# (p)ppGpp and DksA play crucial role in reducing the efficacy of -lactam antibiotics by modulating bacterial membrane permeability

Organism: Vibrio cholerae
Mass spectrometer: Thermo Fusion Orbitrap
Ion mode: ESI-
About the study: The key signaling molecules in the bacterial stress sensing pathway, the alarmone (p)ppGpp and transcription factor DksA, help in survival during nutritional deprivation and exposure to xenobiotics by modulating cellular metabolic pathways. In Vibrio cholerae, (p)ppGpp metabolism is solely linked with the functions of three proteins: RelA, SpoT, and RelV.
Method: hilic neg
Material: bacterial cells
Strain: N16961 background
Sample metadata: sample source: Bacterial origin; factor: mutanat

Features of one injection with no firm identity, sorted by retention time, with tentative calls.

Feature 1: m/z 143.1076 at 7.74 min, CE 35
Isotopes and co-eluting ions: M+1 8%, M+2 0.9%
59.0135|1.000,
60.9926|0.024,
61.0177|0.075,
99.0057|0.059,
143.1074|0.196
Likely formula C8H16O2 ([M-H]-, ion C8H15O2-). A better scan would help confirm this.
Fragment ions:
- 143.1074: precursor
- 59.0135: C2H3O2-
Ranked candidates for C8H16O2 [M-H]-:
- 0.27 octanoate, CCCCCCCC(=O)O
- 0.03 Hexyl acetate, CCCCCCOC(C)=O
- 0.70 something else

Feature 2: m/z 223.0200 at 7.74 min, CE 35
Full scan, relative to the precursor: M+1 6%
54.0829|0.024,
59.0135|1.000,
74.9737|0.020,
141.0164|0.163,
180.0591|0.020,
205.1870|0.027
Probably not a sample metabolite as such: salt cluster ion, C6H9O6Na2-. A better scan would help confirm this.

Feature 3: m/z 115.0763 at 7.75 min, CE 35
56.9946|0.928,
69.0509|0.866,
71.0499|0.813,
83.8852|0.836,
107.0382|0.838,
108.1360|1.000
Tentative composition C6H11O2-. A better scan would help confirm this. Some main peaks are unassigned, so the spectrum may be mixed. The spectrum may be mixed.

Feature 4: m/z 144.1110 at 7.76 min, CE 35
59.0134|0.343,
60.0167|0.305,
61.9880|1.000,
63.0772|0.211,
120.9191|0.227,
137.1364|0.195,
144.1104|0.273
Composition C8H15O2-; not identified further. The selected precursor is its M+1 isotope peak. The spectrum may be mixed.

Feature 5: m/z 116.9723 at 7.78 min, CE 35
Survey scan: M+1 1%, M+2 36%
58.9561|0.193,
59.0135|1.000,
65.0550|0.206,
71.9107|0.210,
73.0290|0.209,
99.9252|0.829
No formula scored well. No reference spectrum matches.

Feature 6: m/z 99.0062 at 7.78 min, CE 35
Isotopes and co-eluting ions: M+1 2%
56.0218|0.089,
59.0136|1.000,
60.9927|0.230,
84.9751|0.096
Probably not a sample metabolite as such: salt cluster ion, C2H4O3Na-. A better scan would help confirm this.

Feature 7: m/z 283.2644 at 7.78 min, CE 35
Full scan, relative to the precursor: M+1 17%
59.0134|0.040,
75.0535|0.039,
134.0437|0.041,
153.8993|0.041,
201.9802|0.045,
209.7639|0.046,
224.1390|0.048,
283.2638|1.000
Tentative composition C18H35O2-.

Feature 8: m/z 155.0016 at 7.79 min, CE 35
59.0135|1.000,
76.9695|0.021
Tentative composition C3H7O5S-. This spectrum alone may not be enough to confirm it.
Fragment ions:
- 59.0135: C2H3O2-
Ranked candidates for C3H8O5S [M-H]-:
- 0.45 LLQ, O=S(=O)(O)CC(O)CO
- 0.03 2,2-dihydroxypropane-1-sulfonic acid, CC(O)(O)CS(=O)(=O)O
- 0.52 something else

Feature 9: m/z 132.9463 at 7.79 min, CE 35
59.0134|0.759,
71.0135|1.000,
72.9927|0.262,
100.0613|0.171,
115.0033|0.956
No formula scored well. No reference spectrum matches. The spectrum may be mixed.

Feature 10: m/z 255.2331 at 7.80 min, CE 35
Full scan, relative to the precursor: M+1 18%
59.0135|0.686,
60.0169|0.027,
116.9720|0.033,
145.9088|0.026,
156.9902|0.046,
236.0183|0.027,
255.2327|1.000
Likely formula C16H32O2 ([M-H]-, ion C16H31O2-). A better scan would help confirm this.
Fragment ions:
- 255.2327: precursor
- 59.0135: C2H3O2-
Ranked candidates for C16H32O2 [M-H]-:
- 0.32 Palmitic acid, CCCCCCCCCCCCCCCC(=O)O
- 0.10 Tetradecyl acetate, CCCCCCCCCCCCCCOC(C)=O
- 0.58 something else

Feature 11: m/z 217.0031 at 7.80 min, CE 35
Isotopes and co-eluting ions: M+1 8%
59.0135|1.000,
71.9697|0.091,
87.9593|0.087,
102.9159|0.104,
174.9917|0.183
Neutral losses: C2H2O to 174.9917. No formula scored well. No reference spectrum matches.

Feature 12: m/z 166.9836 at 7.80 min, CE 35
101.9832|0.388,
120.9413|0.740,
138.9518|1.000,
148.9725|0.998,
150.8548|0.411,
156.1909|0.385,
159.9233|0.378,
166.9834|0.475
Likely inorganic or metal-containing ion. A better scan would help confirm this.

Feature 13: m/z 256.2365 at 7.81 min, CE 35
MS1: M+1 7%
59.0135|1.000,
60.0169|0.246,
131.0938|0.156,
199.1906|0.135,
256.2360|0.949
Likely formula C16H32O2 ([M-H]-, ion C16H31O2-). The selected precursor is its M+1 isotope peak.

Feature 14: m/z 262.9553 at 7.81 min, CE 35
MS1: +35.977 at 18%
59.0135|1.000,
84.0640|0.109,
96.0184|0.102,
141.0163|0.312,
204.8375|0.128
Probably not a sample metabolite as such: salt cluster ion, C4H4O6ClF3Na-. A better scan would help confirm this.

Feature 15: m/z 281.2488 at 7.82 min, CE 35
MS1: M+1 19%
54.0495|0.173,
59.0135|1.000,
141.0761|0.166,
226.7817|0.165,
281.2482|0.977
Likely formula C18H34O2 ([M-H]-, ion C18H33O2-).
Fragment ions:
- 281.2482: precursor
- 59.0135: C2H3O2-
Ranked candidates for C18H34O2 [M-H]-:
- 0.08 11E-Hexadecenyl acetate, CCCCC=CCCCCCCCCCCOC(C)=O
- 0.04 7-Hexadecenyl acetate, CCCCCCCCC=CCCCCCCOC(C)=O
- 0.88 something else

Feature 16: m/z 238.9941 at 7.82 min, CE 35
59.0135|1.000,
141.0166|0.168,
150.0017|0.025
Probably not a sample metabolite as such: salt cluster ion, C4H9O8PNa-.

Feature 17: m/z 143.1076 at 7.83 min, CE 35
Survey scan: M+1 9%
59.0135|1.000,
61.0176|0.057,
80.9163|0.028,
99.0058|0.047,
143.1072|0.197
Likely formula C8H16O2 ([M-H]-, ion C8H15O2-). A better scan would help confirm this.
Fragment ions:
- 143.1072: precursor
- 59.0135: C2H3O2-
Ranked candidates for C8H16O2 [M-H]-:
- 0.27 octanoate, CCCCCCCC(=O)O
- 0.03 Hexyl acetate, CCCCCCOC(C)=O
- 0.70 something else

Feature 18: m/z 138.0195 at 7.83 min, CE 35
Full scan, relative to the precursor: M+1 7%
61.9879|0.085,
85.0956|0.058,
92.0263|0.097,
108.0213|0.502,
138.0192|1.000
Composition C6H4NO3-; not identified further.

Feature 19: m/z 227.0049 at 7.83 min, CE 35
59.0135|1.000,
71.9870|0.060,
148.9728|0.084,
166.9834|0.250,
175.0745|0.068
Tentative formulas, best first: C6H11O5S2- 0.25. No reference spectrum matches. The spectrum may be mixed.
